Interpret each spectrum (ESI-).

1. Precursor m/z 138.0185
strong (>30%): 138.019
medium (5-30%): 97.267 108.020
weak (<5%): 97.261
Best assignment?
Reads as inorganic or metal-containing ion. This scan alone may not settle the call. Estimated probability 0.78. RT = 17.0 min CE 21.5.

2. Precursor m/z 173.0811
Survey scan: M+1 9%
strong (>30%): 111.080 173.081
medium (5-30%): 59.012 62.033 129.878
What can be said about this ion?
Reads as inorganic or metal-containing ion. This scan alone may not settle the call. Estimated probability 0.78. RT = 17.0 min CE 21.5.

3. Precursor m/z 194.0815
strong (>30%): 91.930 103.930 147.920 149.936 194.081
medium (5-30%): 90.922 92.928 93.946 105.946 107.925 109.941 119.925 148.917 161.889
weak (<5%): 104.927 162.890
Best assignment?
Reads as inorganic or metal-containing ion. Estimated probability 0.80. The spectrum may be mixed. RT = 16.9 min CE 21.5.

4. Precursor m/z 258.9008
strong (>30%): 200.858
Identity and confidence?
Reads as inorganic or metal-containing ion. This scan alone may not settle the call. Estimated probability 0.78. RT = 16.9 min CE 21.5.

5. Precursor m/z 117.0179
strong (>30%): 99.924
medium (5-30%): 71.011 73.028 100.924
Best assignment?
Reads as inorganic or metal-containing ion. Estimated probability 0.80. The spectrum may be mixed. RT = 17.1 min CE 21.5.

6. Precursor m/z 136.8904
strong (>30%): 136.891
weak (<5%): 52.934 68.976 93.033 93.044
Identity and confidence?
Reads as inorganic or metal-containing ion. This scan alone may not settle the call. Estimated probability 0.78. RT = 17.0 min CE 21.5.

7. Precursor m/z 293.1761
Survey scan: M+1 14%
strong (>30%): 221.154 [C14H21O2- (C3H4O2 lost)] 236.105 [C13H16O4-•] 293.177 [C17H25O4- precursor]
medium (5-30%): 101.006 112.984 136.893 187.927 220.146 254.802 260.877
Which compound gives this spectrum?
Likely formula C17H26O4 ([M-H]-, ion C17H25O4-). This scan alone may not settle the call. Estimated probability 0.77. RT = 16.9 min CE 21.5.

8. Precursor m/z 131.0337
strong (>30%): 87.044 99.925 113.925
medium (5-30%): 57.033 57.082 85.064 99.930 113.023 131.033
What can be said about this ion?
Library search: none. Formula: undetermined. Neutral losses: CO2 to 87.044. The spectrum may be mixed. RT = 17.1 min CE 21.5.

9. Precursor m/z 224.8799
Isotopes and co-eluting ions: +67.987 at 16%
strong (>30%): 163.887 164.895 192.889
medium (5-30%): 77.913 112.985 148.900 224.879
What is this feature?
Reads as inorganic or metal-containing ion. Estimated probability 0.80. RT = 17.0 min CE 21.5.

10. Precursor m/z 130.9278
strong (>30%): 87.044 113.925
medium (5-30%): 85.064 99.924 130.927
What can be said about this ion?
Reads as inorganic or metal-containing ion. Estimated probability 0.80. The spectrum may be mixed. RT = 17.0 min CE 21.5.

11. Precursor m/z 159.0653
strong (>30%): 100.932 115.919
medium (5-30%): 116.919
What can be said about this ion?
Reads as inorganic or metal-containing ion. Estimated probability 0.80. The spectrum may be mixed. RT = 17.1 min CE 21.5.

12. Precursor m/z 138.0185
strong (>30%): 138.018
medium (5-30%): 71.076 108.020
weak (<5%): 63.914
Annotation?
Reads as inorganic or metal-containing ion. This scan alone may not settle the call. Estimated probability 0.78. RT = 17.1 min CE 21.5.

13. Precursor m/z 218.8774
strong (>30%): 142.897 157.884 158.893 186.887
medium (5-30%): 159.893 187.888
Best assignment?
Reads as inorganic or metal-containing ion. Estimated probability 0.80. RT = 17.0 min CE 21.5.

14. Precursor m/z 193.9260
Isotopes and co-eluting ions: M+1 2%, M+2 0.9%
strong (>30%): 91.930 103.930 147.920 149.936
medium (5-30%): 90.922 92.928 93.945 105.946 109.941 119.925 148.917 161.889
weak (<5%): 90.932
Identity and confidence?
Reads as inorganic or metal-containing ion. Estimated probability 0.80. RT = 16.9 min CE 21.5.

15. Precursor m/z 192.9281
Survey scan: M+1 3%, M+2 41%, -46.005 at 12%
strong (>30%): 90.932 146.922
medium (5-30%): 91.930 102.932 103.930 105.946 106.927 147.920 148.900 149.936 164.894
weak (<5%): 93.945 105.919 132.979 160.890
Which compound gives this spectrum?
Reads as inorganic or metal-containing ion. Estimated probability 0.80. RT = 17.1 min CE 21.5.

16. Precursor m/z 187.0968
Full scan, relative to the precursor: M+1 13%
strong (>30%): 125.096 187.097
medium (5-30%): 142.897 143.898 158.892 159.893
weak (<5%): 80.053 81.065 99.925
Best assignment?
Reads as inorganic or metal-containing ion. This scan alone may not settle the call. Estimated probability 0.78. RT = 17.1 min CE 21.5.

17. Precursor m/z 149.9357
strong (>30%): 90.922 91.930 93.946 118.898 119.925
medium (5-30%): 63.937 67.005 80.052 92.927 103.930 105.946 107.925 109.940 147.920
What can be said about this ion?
Reads as inorganic or metal-containing ion. Estimated probability 0.80. RT = 17.0 min CE 21.5.

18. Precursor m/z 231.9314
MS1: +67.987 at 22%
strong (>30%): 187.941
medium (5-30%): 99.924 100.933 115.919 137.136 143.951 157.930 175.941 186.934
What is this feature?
Reads as inorganic or metal-containing ion. Estimated probability 0.80. RT = 17.0 min CE 21.5.

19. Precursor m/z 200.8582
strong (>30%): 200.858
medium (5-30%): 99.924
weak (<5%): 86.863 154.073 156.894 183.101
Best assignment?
Reads as inorganic or metal-containing ion. This scan alone may not settle the call. Estimated probability 0.78. RT = 17.0 min CE 21.5.

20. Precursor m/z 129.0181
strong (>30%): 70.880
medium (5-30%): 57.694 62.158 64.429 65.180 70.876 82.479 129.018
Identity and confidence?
Reads as inorganic or metal-containing ion. This scan alone may not settle the call. Estimated probability 0.78. The spectrum may be mixed. RT = 17.1 min CE 21.5.

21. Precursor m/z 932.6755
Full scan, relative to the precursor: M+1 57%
strong (>30%): 279.233 [C18H31O2-] 714.508 [C39H73NO8P-]
medium (5-30%): 255.233 [C16H31O2-]
weak (<5%): 452.279
What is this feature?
Best ion formula, uncertain: C54H95NO9P-. Estimated probability 0.60. RT = 17.1 min CE 21.5.

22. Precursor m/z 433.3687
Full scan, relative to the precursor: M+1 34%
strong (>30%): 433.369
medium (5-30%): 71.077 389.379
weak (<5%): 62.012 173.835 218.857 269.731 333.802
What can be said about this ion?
The ion is C28H49O3-. This scan alone may not settle the call. RT = 17.0 min CE 21.5.

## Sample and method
Organism: Solanum lycopersicum
Instrument: Thermo Q Exactive Plus Orbitrap
Study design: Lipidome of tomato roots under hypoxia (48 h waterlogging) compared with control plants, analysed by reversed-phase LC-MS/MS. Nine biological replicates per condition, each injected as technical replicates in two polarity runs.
Material: roots
Extract: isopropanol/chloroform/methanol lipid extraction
Treatment: hypoxia (48 h waterlogging)
Strain: Moneymaker
Method: C30 reversed phase, negative mode
Title: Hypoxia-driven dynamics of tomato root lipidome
